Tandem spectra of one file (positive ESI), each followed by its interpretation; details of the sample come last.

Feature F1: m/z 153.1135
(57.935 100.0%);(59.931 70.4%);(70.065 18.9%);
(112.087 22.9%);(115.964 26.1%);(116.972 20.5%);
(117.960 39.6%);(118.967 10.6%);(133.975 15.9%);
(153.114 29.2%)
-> The ion is C7H13N4+. Another ion of the same compound would help confirm this. Much of the strong signal is not assigned to this ion. Elutes at 15.2 min.

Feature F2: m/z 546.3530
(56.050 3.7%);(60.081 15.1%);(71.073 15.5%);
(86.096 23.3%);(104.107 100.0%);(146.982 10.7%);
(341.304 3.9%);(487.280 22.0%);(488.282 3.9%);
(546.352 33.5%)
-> Likely formula C26H54NO7P ([M+Na]+, ion C26H54NNaO7P+). Elutes at 15.2 min.
Assigned peaks: 60.081 C3H10N+; 86.096 C5H12N+; 104.107 C5H14NO+; 146.982 C2H5NaO4P+; 487.280 C23H45NaO7P+ loss of C3H9N; 546.352 C26H54NNaO7P+ (precursor)

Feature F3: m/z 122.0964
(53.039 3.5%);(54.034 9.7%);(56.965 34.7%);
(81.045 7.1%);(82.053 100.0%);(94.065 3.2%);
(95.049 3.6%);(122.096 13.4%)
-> The ion is C8H12N+. Much of the strong signal is not assigned to this ion. Elutes at 15.2 min.

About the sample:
Organism or sample type: Homo sapiens
Acquired on: Q Exactive
Material: plasma
Clinical group: first episode psychosis
Study: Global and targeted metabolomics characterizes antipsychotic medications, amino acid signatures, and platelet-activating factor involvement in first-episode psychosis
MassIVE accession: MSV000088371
